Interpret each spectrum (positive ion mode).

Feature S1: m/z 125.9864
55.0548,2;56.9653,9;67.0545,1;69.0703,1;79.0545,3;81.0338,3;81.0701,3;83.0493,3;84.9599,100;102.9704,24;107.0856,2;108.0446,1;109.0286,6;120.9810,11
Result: Probably not a sample metabolite as such: calcium adduct ion, CaC3H4NO2+. (p = 0.65). Elutes at 138 s.

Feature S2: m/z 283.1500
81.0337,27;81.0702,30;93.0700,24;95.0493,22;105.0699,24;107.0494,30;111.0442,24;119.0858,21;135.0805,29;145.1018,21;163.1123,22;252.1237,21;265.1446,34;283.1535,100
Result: Best ion formula, uncertain: C13H24NaO5+. This ion alone may not settle the call. (p = 0.68). Elutes at 138 s.
Peaks:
m/z 81.0337 C5H5O+
m/z 81.0702 C6H9+
m/z 93.0700 C7H9+
m/z 95.0493 C6H7O+
m/z 105.0699 C8H9+
m/z 107.0494 C7H7O+
m/z 111.0442 C6H7O2+
m/z 119.0858 C9H11+
m/z 135.0805 C9H11O+
m/z 145.1018 C11H13+
m/z 163.1123 C11H15O+
m/z 283.1535 C13H24NaO5+ precursor

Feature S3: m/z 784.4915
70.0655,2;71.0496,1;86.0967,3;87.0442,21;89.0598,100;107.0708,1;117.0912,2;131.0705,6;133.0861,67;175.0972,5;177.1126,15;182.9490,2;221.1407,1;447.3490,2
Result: [M+NH4]+ of C34H70O18, probably HO-PEG17-OH, OCCOCCOCCOCCOCCOCCOCCOCCOCCOCCOCCOCCOCCOCCOCCOCCOCCO. Class: Organooxygen compounds. (p = 0.87). Elutes at 140 s.
Chance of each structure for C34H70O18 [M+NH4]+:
HO-PEG17-OH, OCCOCCOCCOCCOCCOCCOCCOCCOCCOCCOCCOCCOCCOCCOCCOCCOCCO (0.87)
not listed (0.13)
Peaks:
m/z 87.0442 C4H7O2+
m/z 89.0598 C4H9O2+ (*CCOCCO)
m/z 131.0705 C6H11O3+
m/z 133.0861 C6H13O3+ (*CCOCCOCCO)
m/z 175.0972 C8H15O4+
m/z 177.1126 C8H17O4+ (*CCOCCOCCOCCO)

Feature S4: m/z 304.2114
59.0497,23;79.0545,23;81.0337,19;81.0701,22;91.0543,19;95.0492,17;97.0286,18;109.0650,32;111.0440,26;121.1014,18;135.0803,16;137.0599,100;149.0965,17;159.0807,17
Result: Best ion formula, uncertain: C15H30NO5+. This scan alone may not settle the call. (p = 0.90). Elutes at 141 s.
Peaks:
m/z 59.0497 C3H7O+
m/z 79.0545 C6H7+
m/z 81.0337 C5H5O+
m/z 81.0701 C6H9+
m/z 91.0543 C7H7+
m/z 95.0492 C6H7O+
m/z 97.0286 C5H5O2+
m/z 109.0650 C7H9O+
m/z 111.0440 C6H7O2+
m/z 121.1014 C9H13+
m/z 135.0803 C9H11O+
m/z 137.0599 C8H9O2+
m/z 149.0965 C10H13O+
m/z 159.0807 C11H11O+

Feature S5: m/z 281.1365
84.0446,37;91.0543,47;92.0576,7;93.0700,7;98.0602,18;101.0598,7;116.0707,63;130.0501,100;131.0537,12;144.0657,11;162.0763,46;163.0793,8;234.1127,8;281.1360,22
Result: Best ion formula, uncertain: C13H22NaO5+. This ion alone may not settle the call. Much of the strong signal is not assigned to this ion. Elutes at 142 s.

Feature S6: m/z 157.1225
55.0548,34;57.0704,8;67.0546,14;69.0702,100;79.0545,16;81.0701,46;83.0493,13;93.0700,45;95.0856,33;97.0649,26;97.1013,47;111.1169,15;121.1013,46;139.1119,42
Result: Tentatively Delta-nonalactone, CCCCC1CCCC(=O)O1 or a related isomer (C9H16O2, [M+H]+). Class: Lactones. (p = 0.50). Elutes at 143 s.
Chance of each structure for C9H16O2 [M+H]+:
Delta-nonalactone, CCCCC1CCCC(=O)O1 (0.28)
-Nonanolactone, CCCCCC1CCC(=O)O1 (0.14)
3-Methyl-4-octanolide, CCCCC1OC(=O)CC1C (0.05)
4-Hydroxynonenal, CCCCCC(O)C=CC=O (0.03)
not listed (0.50)
Peaks:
m/z 55.0548 C4H7+
m/z 57.0704 C4H9+
m/z 67.0546 C5H7+ (C4H10O2 lost)
m/z 69.0702 C5H9+ (C4H8O2 lost)
m/z 79.0545 C6H7+ (C3H10O2 lost)
m/z 81.0701 C6H9+ (C3H8O2 lost)
m/z 83.0493 C5H7O+ (C4H10O lost)
m/z 93.0700 C7H9+ (C2H8O2 lost)
m/z 95.0856 C7H11+ (C2H6O2 lost)
m/z 97.0649 C6H9O+ (C3H8O lost)
m/z 97.1013 C7H13+ (C2H4O2 lost)
m/z 111.1169 C8H15+ (CH2O2 lost)
m/z 121.1013 C9H13+ (2 H2O lost)
m/z 139.1119 C9H15O+ (H2O lost)

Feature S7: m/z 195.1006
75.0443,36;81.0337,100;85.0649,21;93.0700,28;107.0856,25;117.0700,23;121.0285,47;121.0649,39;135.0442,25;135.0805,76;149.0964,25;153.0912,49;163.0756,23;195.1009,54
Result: Composition C11H15O3+; not identified further. This scan alone may not settle the call. (p = 0.96). Elutes at 143 s.
Peaks:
m/z 75.0443 C3H7O2+
m/z 81.0337 C5H5O+
m/z 85.0649 C5H9O+
m/z 93.0700 C7H9+
m/z 107.0856 C8H11+ (C3H4O3 lost)
m/z 117.0700 C9H9+ (C2H6O3 lost)
m/z 121.0285 C7H5O2+ (C4H10O lost)
m/z 121.0649 C8H9O+ (C3H6O2 lost)
m/z 135.0442 C8H7O2+ (C3H8O lost)
m/z 135.0805 C9H11O+ (C2H4O2 lost)
m/z 149.0964 C10H13O+ (CH2O2 lost)
m/z 153.0912 C9H13O2+ (C2H2O lost)
m/z 163.0756 C10H11O2+ (CH4O lost)
m/z 195.1009 C11H15O3+ precursor

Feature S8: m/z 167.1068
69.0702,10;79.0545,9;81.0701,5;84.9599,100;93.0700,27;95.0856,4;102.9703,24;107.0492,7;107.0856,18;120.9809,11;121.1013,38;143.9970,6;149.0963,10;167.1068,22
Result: Composition C10H15O2+; not identified further. Much of the strong signal is not assigned to this ion. Elutes at 144 s.

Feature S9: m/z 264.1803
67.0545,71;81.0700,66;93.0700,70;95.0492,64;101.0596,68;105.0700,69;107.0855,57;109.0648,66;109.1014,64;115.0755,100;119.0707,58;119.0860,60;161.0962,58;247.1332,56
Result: Likely formula C12H22O5 ([M+NH4]+, ion C12H26NO5+). This scan alone may not settle the call. (p = 0.86). Elutes at 145 s.
Peaks:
m/z 67.0545 C5H7+
m/z 81.0700 C6H9+
m/z 93.0700 C7H9+
m/z 95.0492 C6H7O+
m/z 101.0596 C5H9O2+
m/z 105.0700 C8H9+
m/z 107.0855 C8H11+
m/z 109.0648 C7H9O+
m/z 109.1014 C8H13+
m/z 115.0755 C6H11O2+
m/z 119.0707 C5H11O3+
m/z 119.0860 C9H11+
m/z 161.0962 C11H13O+

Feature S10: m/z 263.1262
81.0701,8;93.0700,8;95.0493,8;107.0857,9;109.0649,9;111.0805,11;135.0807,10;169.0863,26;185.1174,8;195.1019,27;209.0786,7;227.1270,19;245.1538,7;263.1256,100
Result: Best ion formula, uncertain: C13H20NaO4+. This ion alone may not settle the call. (p = 0.70). Elutes at 148 s.
Peaks:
m/z 81.0701 C6H9+
m/z 93.0700 C7H9+
m/z 95.0493 C6H7O+
m/z 107.0857 C8H11+
m/z 109.0649 C7H9O+
m/z 111.0805 C7H11O+
m/z 135.0807 C9H11O+
m/z 169.0863 C9H13O3+ (C4H7NaO lost)
m/z 185.1174 C10H17O3+ (C3H3NaO lost)
m/z 195.1019 C11H15O3+ (C2H5NaO lost)
m/z 209.0786 C9H14NaO4+ (C4H6 lost)
m/z 263.1256 C13H20NaO4+ precursor

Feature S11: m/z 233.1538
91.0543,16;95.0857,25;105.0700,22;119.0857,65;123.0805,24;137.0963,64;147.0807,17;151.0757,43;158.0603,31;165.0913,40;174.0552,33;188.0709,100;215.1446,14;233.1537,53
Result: Composition C15H21O2+; not identified further. (p = 0.99). Elutes at 149 s.
Peaks:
m/z 91.0543 C7H7+
m/z 95.0857 C7H11+
m/z 105.0700 C8H9+
m/z 119.0857 C9H11+
m/z 123.0805 C8H11O+
m/z 137.0963 C9H13O+ (C6H8O lost)
m/z 147.0807 C10H11O+ (C5H10O lost)
m/z 151.0757 C9H11O2+ (C6H10 lost)
m/z 165.0913 C10H13O2+ (C5H8 lost)
m/z 215.1446 C15H19O+ (H2O lost)
m/z 233.1537 C15H21O2+ precursor

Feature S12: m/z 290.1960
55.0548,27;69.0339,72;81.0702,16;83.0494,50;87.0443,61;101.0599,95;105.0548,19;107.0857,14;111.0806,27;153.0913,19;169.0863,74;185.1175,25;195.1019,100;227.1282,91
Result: Best ion formula, uncertain: C14H28NO5+. (p = 0.60). Elutes at 150 s.
Peaks:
m/z 55.0548 C4H7+
m/z 69.0339 C4H5O+
m/z 81.0702 C6H9+
m/z 83.0494 C5H7O+
m/z 87.0443 C4H7O2+
m/z 101.0599 C5H9O2+
m/z 105.0548 C4H9O3+
m/z 107.0857 C8H11+
m/z 111.0806 C7H11O+
m/z 153.0913 C9H13O2+
m/z 185.1175 C10H17O3+
m/z 195.1019 C11H15O3+ (C3H13NO2 lost)
m/z 227.1282 C12H19O4+ (C2H9NO lost)

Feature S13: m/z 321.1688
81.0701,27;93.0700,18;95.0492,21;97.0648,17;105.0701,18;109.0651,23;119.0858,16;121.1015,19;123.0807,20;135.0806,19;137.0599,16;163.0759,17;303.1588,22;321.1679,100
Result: Best ion formula, uncertain: C18H25O5+. This scan alone may not settle the call. (p = 0.88). Elutes at 150 s.
Peaks:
m/z 81.0701 C6H9+
m/z 93.0700 C7H9+
m/z 95.0492 C6H7O+
m/z 97.0648 C6H9O+
m/z 105.0701 C8H9+
m/z 109.0651 C7H9O+
m/z 119.0858 C9H11+
m/z 121.1015 C9H13+
m/z 123.0807 C8H11O+
m/z 135.0806 C9H11O+
m/z 137.0599 C8H9O2+
m/z 163.0759 C10H11O2+
m/z 303.1588 C18H23O4+ (H2O lost)
m/z 321.1679 C18H25O5+ precursor

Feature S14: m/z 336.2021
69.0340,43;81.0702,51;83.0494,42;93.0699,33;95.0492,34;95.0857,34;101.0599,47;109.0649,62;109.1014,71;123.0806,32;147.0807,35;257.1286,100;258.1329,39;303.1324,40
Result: Composition C15H30NO7+; not identified further. This scan alone may not settle the call. (p = 0.94). Elutes at 150 s.
Peaks:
m/z 69.0340 C4H5O+
m/z 81.0702 C6H9+
m/z 83.0494 C5H7O+
m/z 93.0699 C7H9+
m/z 95.0492 C6H7O+
m/z 95.0857 C7H11+
m/z 101.0599 C5H9O2+
m/z 109.0649 C7H9O+
m/z 109.1014 C8H13+
m/z 123.0806 C8H11O+
m/z 147.0807 C10H11O+

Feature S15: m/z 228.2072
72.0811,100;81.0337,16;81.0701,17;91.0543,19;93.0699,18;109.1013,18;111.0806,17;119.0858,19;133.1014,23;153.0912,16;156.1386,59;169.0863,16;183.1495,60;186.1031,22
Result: Composition C12H26N3O+; not identified further. This scan alone may not settle the call. (p = 0.94). Elutes at 151 s.
Peaks:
m/z 72.0811 C4H10N+
m/z 81.0337 C5H5O+
m/z 81.0701 C6H9+
m/z 91.0543 C7H7+
m/z 93.0699 C7H9+
m/z 109.1013 C8H13+
m/z 111.0806 C7H11O+
m/z 119.0858 C9H11+
m/z 156.1386 C9H18NO+ (C3H8N2 lost)
m/z 183.1495 C10H19N2O+ (C2H7N lost)

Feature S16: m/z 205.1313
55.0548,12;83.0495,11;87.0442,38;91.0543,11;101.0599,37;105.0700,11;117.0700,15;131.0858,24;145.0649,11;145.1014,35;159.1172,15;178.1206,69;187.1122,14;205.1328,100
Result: Best ion formula, uncertain: C10H18N2NaO+. This scan alone may not settle the call. (p = 0.83). Elutes at 151 s.
Peaks:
m/z 55.0548 C4H7+
m/z 83.0495 C5H7O+
m/z 91.0543 C7H7+
m/z 105.0700 C8H9+
m/z 117.0700 C9H9+ (CH9N2NaO lost)
m/z 131.0858 C10H11+ (H7N2NaO lost)
m/z 178.1206 C9H17NNaO+ (HCN lost)
m/z 205.1328 C10H18N2NaO+ precursor

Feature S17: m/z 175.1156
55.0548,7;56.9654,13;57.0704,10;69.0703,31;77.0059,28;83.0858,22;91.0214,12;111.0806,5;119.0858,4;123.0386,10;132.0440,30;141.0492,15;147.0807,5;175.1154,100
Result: Best ion formula, uncertain: C9H19OS+. (p = 0.59). Elutes at 155 s.
Peaks:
m/z 55.0548 C4H7+
m/z 57.0704 C4H9+
m/z 69.0703 C5H9+
m/z 77.0059 C2H5OS+ (C7H14 lost)
m/z 83.0858 C6H11+ (C3H8OS lost)
m/z 91.0214 C3H7OS+ (C6H12 lost)
m/z 111.0806 C7H11O+ (C2H8S lost)
m/z 175.1154 C9H19OS+ precursor

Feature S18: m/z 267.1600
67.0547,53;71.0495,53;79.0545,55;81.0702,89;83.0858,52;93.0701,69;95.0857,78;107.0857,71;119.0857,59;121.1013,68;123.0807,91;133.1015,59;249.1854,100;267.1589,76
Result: Composition C15H23O4+; not identified further. (p = 1.00). Elutes at 157 s.
Chance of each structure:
Dihydroartemisinin, CC1CCC2C(C)C(O)OC3OC4(C)CCC1C32OO4 as [M+H-H2O]+ (0.06)
CC1=COC2OC3(C)CCC4C(C)CCC1C24OO3 as [M+H]+ (0.04)
not listed (0.90)
Peaks:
m/z 67.0547 C5H7+
m/z 71.0495 C4H7O+
m/z 79.0545 C6H7+
m/z 81.0702 C6H9+
m/z 83.0858 C6H11+
m/z 93.0701 C7H9+
m/z 95.0857 C7H11+
m/z 107.0857 C8H11+
m/z 119.0857 C9H11+
m/z 121.1013 C9H13+
m/z 123.0807 C8H11O+
m/z 133.1015 C10H13+
m/z 267.1589 C15H23O4+ precursor

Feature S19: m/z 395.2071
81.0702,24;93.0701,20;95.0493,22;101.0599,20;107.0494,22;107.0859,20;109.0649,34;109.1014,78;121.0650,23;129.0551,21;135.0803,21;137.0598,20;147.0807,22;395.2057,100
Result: Best ion formula, uncertain: C21H31O7+. (p = 0.63). Elutes at 157 s.
Peaks:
m/z 81.0702 C6H9+
m/z 93.0701 C7H9+
m/z 95.0493 C6H7O+
m/z 101.0599 C5H9O2+
m/z 107.0494 C7H7O+
m/z 107.0859 C8H11+
m/z 109.0649 C7H9O+
m/z 109.1014 C8H13+
m/z 121.0650 C8H9O+
m/z 129.0551 C6H9O3+
m/z 135.0803 C9H11O+
m/z 137.0598 C8H9O2+
m/z 147.0807 C10H11O+
m/z 395.2057 C21H31O7+ precursor

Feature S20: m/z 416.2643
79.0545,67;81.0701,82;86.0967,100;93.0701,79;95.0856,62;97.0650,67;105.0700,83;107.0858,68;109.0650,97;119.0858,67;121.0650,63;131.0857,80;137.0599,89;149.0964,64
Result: Best ion formula, uncertain: C21H38NO7+. (p = 0.78). Elutes at 157 s.
Peaks:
m/z 79.0545 C6H7+
m/z 81.0701 C6H9+
m/z 93.0701 C7H9+
m/z 95.0856 C7H11+
m/z 97.0650 C6H9O+
m/z 105.0700 C8H9+
m/z 107.0858 C8H11+
m/z 109.0650 C7H9O+
m/z 119.0858 C9H11+
m/z 121.0650 C8H9O+
m/z 131.0857 C10H11+
m/z 137.0599 C8H9O2+
m/z 149.0964 C10H13O+

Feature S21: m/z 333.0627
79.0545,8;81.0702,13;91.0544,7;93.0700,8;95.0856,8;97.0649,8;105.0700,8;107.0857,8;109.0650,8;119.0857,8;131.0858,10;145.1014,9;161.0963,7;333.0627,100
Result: [M+Na]+ of C12H14N4O4S; probably Sulfadimethoxine, COc1cc(NS(=O)(=O)c2ccc(N)cc2)nc(OC)n1 or a near isomer. This ion alone may not settle the call. (p = 0.76). Elutes at 158 s.
Peaks:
m/z 79.0545 C6H7+
m/z 81.0702 C6H9+
m/z 91.0544 C7H7+
m/z 93.0700 C7H9+
m/z 95.0856 C7H11+
m/z 97.0649 C6H9O+
m/z 105.0700 C8H9+
m/z 107.0857 C8H11+
m/z 109.0650 C7H9O+
m/z 119.0857 C9H11+
m/z 131.0858 C10H11+
m/z 333.0627 C12H14N4NaO4S+ precursor

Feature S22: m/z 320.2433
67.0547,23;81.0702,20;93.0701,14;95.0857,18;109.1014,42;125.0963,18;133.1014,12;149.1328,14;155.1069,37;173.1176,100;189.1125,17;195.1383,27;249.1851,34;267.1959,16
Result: A weak lead: FA 16:1;O3, C16H30O5, [M+NH4]+. (p = 0.56). Elutes at 158 s.
Peaks:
m/z 67.0547 C5H7+
m/z 81.0702 C6H9+
m/z 93.0701 C7H9+
m/z 95.0857 C7H11+
m/z 109.1014 C8H13+
m/z 125.0963 C8H13O+
m/z 133.1014 C10H13+
m/z 149.1328 C11H17+
m/z 155.1069 C9H15O2+
m/z 173.1176 C9H17O3+
m/z 189.1125 C9H17O4+
m/z 249.1851 C16H25O2+ (H9NO3 lost)
m/z 267.1959 C16H27O3+ (2 H2O + NH3 lost)

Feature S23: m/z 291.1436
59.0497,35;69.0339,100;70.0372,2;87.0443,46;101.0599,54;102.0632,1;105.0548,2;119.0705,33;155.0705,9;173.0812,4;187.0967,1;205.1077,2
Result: [M+H]+ of C13H22O7; best candidate, uncertain: COC(=O)CC(C)OC(=O)CC(C)OC(=O)CC(C)O. Class: Carboxylic acids and derivatives. (p = 0.54). Elutes at 159 s.
Chance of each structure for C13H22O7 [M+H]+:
COC(=O)CC(C)OC(=O)CC(C)OC(=O)CC(C)O (0.54)
3-[3-(4-hydroxybutanoyloxy)pentanoyloxy]butanoic acid, CCC(CC(=O)OC(C)CC(=O)O)OC(=O)CCCO (0.04)
not listed (0.42)
Peaks:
m/z 59.0497 C3H7O+
m/z 69.0339 C4H5O+
m/z 87.0443 C4H7O2+
m/z 101.0599 C5H9O2+
m/z 119.0705 C5H11O3+
m/z 155.0705 C8H11O3+
m/z 173.0812 C8H13O4+

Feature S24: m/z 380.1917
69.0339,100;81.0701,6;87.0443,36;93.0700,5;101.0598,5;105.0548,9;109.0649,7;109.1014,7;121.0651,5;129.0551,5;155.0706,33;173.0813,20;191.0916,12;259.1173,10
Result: [M+NH4]+ of C16H26O9, probably CC(O)CC(=O)OC(C)CC(=O)OC(C)CC(=O)OC(C)CC(=O)O. Class: Carboxylic acids and derivatives. (p = 0.75). Elutes at 160 s.
Chance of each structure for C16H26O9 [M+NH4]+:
CC(O)CC(=O)OC(C)CC(=O)OC(C)CC(=O)OC(C)CC(=O)O (0.75)
not listed (0.25)
Peaks:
m/z 69.0339 C4H5O+
m/z 81.0701 C6H9+
m/z 87.0443 C4H7O2+
m/z 93.0700 C7H9+
m/z 101.0598 C5H9O2+
m/z 105.0548 C4H9O3+
m/z 109.0649 C7H9O+
m/z 109.1014 C8H13+
m/z 121.0651 C8H9O+
m/z 129.0551 C6H9O3+
m/z 155.0706 C8H11O3+
m/z 173.0813 C8H13O4+
m/z 191.0916 C8H15O5+
m/z 259.1173 C12H19O6+

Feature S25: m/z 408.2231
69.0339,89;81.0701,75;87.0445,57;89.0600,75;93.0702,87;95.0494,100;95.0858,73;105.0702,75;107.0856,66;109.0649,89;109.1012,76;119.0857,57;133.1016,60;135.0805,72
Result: Composition C18H34NO9+; not identified further. Class: Carboxylic acids and derivatives. This scan alone may not settle the call. (p = 0.95). Elutes at 160 s.
Peaks:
m/z 69.0339 C4H5O+
m/z 81.0701 C6H9+
m/z 87.0445 C4H7O2+
m/z 89.0600 C4H9O2+
m/z 93.0702 C7H9+
m/z 95.0494 C6H7O+
m/z 95.0858 C7H11+
m/z 105.0702 C8H9+
m/z 107.0856 C8H11+
m/z 109.0649 C7H9O+
m/z 109.1012 C8H13+
m/z 119.0857 C9H11+
m/z 133.1016 C10H13+
m/z 135.0805 C9H11O+

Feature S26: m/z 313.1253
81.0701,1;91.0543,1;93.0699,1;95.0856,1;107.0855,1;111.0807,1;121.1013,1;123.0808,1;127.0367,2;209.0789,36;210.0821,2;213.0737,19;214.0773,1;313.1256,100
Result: [M+Na]+ of C13H22O7; best candidate, uncertain: COC(=O)CC(C)OC(=O)CC(C)OC(=O)CC(C)O. (p = 0.60). Elutes at 161 s.
Chance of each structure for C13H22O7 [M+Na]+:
COC(=O)CC(C)OC(=O)CC(C)OC(=O)CC(C)O (0.60)
not listed (0.40)
Peaks:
m/z 127.0367 C4H8NaO3+
m/z 209.0789 C9H14NaO4+
m/z 213.0737 C8H14NaO5+
m/z 313.1256 C13H22NaO7+ precursor

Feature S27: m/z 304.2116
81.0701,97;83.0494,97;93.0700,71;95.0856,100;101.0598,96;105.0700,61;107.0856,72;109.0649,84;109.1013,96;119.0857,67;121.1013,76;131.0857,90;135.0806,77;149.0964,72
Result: Best ion formula, uncertain: C15H30NO5+. The call may need more than this one scan. (p = 0.56). Elutes at 163 s.
Peaks:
m/z 81.0701 C6H9+
m/z 83.0494 C5H7O+
m/z 93.0700 C7H9+
m/z 95.0856 C7H11+
m/z 101.0598 C5H9O2+
m/z 105.0700 C8H9+
m/z 107.0856 C8H11+
m/z 109.0649 C7H9O+
m/z 109.1013 C8H13+
m/z 119.0857 C9H11+
m/z 121.1013 C9H13+
m/z 131.0857 C10H11+
m/z 135.0806 C9H11O+
m/z 149.0964 C10H13O+

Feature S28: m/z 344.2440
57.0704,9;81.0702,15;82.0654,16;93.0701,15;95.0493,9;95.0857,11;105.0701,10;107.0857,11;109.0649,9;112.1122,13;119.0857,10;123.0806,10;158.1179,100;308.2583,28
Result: Best ion formula, uncertain: C18H34NO5+. (p = 0.57). Elutes at 164 s.
Peaks:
m/z 57.0704 C4H9+
m/z 81.0702 C6H9+
m/z 93.0701 C7H9+
m/z 95.0493 C6H7O+
m/z 95.0857 C7H11+
m/z 105.0701 C8H9+
m/z 107.0857 C8H11+
m/z 109.0649 C7H9O+
m/z 119.0857 C9H11+
m/z 123.0806 C8H11O+
m/z 158.1179 C8H16NO2+

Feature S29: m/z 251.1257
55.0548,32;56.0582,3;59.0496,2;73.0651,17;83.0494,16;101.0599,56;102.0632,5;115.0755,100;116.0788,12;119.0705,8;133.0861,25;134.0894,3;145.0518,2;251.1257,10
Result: Best ion formula, uncertain: C12H20NaO4+. This scan alone may not settle the call. (p = 0.79). Elutes at 165 s.
Peaks:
m/z 55.0548 C4H7+
m/z 73.0651 C4H9O+
m/z 83.0494 C5H7O+
m/z 101.0599 C5H9O2+
m/z 115.0755 C6H11O2+
m/z 119.0705 C5H11O3+
m/z 133.0861 C6H13O3+
m/z 251.1257 C12H20NaO4+ precursor

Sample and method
Source given for the study: environmental samples
Acquired on: Q Exactive
Study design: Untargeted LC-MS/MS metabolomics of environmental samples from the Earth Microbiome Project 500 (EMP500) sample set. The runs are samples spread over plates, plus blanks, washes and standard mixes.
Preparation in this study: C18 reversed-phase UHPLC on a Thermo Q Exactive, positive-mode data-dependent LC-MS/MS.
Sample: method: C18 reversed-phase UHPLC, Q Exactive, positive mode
Title: EMP 500 Metabolomics
Tags: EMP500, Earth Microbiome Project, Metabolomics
